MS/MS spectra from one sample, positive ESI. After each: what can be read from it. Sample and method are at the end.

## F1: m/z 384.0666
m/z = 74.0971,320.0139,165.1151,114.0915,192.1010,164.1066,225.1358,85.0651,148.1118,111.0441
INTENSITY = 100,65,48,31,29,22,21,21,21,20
Small ions: 114.0915 C6H12NO+, 85.0651 C5H9O+, 74.0971 C4H12N+. Elutes at 7.1 min.

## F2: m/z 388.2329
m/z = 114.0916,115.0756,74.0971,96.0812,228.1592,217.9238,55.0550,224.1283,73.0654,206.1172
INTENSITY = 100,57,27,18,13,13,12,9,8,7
C19H34NO7+; most likely C19H33NO7 as [M+H]+. No structure assigned. Confidence 0.87. Elutes at 7.2 min.

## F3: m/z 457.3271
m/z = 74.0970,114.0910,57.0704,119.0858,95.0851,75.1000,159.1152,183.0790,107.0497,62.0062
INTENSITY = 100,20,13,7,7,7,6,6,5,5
Small ions: 119.0858 C9H11+, 74.0970 C4H12N+, 57.0704 C4H9+. Tentative formulas, best first: C24H45N2O6+, score 0.27. Elutes at 7.2 min.

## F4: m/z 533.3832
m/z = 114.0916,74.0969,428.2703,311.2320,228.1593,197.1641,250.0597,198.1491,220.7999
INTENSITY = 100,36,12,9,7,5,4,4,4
Small ions: 114.0916 C6H12NO+, 74.0969 C4H12N+. Elutes at 7.3 min.

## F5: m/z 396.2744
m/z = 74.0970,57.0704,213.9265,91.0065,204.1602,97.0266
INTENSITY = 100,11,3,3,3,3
Main product ions: 74.0970 C4H12N+, 57.0704 C4H9+. Ion formula probably C22H38NO5+. Confidence 0.63. Elutes at 7.4 min.

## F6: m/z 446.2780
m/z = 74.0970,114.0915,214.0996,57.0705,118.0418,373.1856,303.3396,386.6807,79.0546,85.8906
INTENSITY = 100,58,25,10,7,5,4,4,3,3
Small ions: 114.0915 C6H12NO+, 74.0970 C4H12N+, 57.0705 C4H9+. Tentative formulas, best first: C26H37N3NaO2+, score 0.11. Elutes at 7.4 min.

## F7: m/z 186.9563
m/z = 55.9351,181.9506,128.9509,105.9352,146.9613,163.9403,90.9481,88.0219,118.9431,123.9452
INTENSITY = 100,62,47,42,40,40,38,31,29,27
Likely inorganic or metal-containing ion. Confidence 0.80. Elutes at 7.5 min.

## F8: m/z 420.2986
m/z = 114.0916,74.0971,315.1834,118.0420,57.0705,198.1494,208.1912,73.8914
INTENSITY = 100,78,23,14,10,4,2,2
Small ions: 114.0916 C6H12NO+, 74.0971 C4H12N+, 57.0705 C4H9+. Elutes at 7.5 min.

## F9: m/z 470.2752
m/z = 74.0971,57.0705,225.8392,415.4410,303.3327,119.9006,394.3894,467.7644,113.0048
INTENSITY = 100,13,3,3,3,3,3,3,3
Small ions: 74.0971 C4H12N+, 57.0705 C4H9+. Tentative formulas, best first: C24H40NO8+, score 0.52. Elutes at 7.6 min.

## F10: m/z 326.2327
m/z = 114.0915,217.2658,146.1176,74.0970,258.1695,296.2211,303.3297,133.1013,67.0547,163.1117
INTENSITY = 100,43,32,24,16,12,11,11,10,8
Fragments: 163.1117 C11H15O+, 146.1176 C7H16NO2+, 133.1013 C10H13+, 114.0915 C6H12NO+, 74.0970 C4H12N+, 67.0547 C5H7+. C18H32NO4+; most likely C18H31NO4 as [M+H]+. No structure assigned. Confidence 0.75. Elutes at 7.8 min.

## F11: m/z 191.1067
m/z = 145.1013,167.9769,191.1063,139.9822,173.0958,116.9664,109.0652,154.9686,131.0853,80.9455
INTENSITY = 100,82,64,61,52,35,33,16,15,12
Mass differences fit H2O to 173.0958, CH2O2 to 145.1013, C2H4O2 to 131.0853. The ion is C12H15O2+. Elutes at 7.8 min.

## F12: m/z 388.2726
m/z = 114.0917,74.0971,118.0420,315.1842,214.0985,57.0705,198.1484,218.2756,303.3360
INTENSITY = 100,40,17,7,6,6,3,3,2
Small ions: 114.0917 C6H12NO+, 74.0971 C4H12N+, 57.0705 C4H9+. Elutes at 8.0 min.

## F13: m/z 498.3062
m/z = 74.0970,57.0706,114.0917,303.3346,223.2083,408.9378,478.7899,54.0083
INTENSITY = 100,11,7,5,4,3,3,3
Ion formula probably C26H44NO8+. This ion alone may not settle the call. Confidence 0.69. Elutes at 8.0 min.

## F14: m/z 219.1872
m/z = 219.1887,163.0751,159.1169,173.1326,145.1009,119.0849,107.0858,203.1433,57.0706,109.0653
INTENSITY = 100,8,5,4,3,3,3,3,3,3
Small ions: 173.1326 C13H17+, 159.1169 C12H15+, 107.0858 C8H11+. Elutes at 8.1 min.

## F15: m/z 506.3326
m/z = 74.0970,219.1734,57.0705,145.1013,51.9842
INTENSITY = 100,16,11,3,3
Small ions: 74.0970 C4H12N+, 57.0705 C4H9+. Elutes at 8.2 min.

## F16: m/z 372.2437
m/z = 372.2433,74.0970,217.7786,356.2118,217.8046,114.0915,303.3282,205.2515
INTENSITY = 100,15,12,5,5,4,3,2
Small ions: 114.0915 C6H12NO+, 74.0970 C4H12N+. Elutes at 8.2 min.

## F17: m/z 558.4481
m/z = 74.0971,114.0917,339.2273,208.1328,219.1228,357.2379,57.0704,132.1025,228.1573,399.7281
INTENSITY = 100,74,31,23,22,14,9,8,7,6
Small ions: 114.0917 C6H12NO+, 74.0971 C4H12N+, 57.0704 C4H9+. Elutes at 8.3 min.

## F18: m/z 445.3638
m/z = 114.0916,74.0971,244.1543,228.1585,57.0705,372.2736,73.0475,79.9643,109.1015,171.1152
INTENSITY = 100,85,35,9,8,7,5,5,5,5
Small ions: 114.0916 C6H12NO+, 74.0971 C4H12N+, 57.0705 C4H9+. Tentative formulas, best first: C24H49N2O5+, score 0.84. If right, neutral C24H48N2O5, [M+H]+. Elutes at 8.4 min.

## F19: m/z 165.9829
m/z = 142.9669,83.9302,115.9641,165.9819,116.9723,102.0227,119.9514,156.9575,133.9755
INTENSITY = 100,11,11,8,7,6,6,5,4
Likely inorganic or metal-containing ion. Confidence 0.80. Elutes at 8.6 min.

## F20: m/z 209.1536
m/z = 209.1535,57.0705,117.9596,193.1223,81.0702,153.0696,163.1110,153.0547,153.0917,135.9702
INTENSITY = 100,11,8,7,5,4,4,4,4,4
Mass differences fit C4H8 to 153.0917. Ion formula probably C13H21O2+. Confidence 0.85. Elutes at 8.6 min.

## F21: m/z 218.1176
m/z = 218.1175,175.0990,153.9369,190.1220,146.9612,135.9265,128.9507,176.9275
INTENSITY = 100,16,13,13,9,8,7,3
Ion formula probably C13H16NO2+. The call may need more than this one scan. Elutes at 8.8 min.

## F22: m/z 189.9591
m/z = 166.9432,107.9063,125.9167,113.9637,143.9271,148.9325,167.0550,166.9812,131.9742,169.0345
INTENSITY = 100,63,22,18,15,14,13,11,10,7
Likely inorganic or metal-containing ion. Confidence 0.80. Elutes at 8.8 min.

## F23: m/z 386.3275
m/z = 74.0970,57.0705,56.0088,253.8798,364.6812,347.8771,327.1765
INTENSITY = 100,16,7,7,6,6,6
Ion formula probably C22H44NO4+. Confidence 0.58. Elutes at 8.9 min.
Candidates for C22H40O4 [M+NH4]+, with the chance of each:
Octadecyl fumarate, CCCCCCCCCCCCCCCCCCOC(=O)C=CC(=O)O 0.13
other 0.87

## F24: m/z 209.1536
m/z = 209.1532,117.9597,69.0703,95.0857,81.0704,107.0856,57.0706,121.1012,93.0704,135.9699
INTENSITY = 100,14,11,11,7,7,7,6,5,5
The ion is C13H21O2+. Confidence 0.94. Elutes at 9.4 min.

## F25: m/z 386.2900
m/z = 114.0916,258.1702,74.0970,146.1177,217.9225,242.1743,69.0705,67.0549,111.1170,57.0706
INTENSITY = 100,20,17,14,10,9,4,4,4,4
C21H40NO5+; most likely C21H39NO5 as [M+H]+. No structure assigned. Class: Fatty Acyls. Confidence 0.87. Elutes at 9.6 min.

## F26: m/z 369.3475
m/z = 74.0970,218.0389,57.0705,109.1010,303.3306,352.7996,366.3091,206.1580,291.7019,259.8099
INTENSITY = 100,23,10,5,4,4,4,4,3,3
The ion is C22H45N2O2+. A better scan would help confirm this. Confidence 0.91. Elutes at 9.9 min.

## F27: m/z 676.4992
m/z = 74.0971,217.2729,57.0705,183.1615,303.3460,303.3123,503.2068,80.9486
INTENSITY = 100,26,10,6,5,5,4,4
Small ions: 74.0971 C4H12N+, 57.0705 C4H9+. Tentative formulas, best first: C36H70NO10+, score 0.21. Elutes at 10.0 min.

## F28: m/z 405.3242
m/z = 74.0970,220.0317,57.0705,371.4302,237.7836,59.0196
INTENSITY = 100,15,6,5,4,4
Small ions: 74.0970 C4H12N+, 57.0705 C4H9+. Elutes at 10.2 min.

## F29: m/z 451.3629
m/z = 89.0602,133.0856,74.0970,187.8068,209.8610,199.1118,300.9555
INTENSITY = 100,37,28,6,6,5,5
Tentatively Hexaethylene glycol monododecyl ether, CCCCCCCCCCCCOCCOCCOCCOCCOCCOCCO or a related isomer (C24H50O7, [M+H]+). Class: Organooxygen compounds. Confidence 0.61. Elutes at 10.4 min.
Candidates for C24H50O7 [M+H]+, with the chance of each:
Hexaethylene glycol monododecyl ether, CCCCCCCCCCCCOCCOCCOCCOCCOCCOCCO 0.61
other 0.39

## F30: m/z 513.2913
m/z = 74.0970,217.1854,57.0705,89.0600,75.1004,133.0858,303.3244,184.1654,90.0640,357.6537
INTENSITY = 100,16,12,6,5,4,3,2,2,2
Small ions: 89.0600 C4H9O2+, 74.0970 C4H12N+, 57.0705 C4H9+. Elutes at 10.8 min.

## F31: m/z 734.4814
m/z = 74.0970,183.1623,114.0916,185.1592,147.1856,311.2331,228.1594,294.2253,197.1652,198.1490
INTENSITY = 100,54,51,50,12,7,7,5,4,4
Small ions: 114.0916 C6H12NO+, 74.0970 C4H12N+. Elutes at 10.9 min.

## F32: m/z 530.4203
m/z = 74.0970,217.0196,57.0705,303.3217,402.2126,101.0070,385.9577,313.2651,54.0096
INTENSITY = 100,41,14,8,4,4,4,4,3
The ion is C33H56NO4+. A better scan would help confirm this. Confidence 0.90. Elutes at 10.9 min.

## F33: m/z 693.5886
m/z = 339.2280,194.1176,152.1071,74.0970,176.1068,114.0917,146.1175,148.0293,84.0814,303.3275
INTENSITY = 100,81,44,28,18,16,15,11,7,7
Small ions: 152.1071 C9H14NO+, 114.0917 C6H12NO+, 74.0970 C4H12N+. Elutes at 11.0 min.

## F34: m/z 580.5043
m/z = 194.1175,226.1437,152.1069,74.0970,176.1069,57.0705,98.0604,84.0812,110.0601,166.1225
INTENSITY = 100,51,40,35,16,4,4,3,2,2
Small ions: 152.1069 C9H14NO+, 74.0970 C4H12N+. Tentative formulas, best first: C34H66N3O4+, score 0.51. Elutes at 11.1 min.

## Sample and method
Source given for the study: environmental samples
Mass spectrometer: Q Exactive
Setting: shipboard incubation experiment
Depth: 5m
Method: LC-MS/MS positive mode, Q Exactive
Material: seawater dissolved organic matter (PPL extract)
Time: start (T0)
Study: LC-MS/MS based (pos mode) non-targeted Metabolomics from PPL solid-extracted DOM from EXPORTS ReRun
Keywords: dom, EXPORTS, Marine Metabolomics
MassIVE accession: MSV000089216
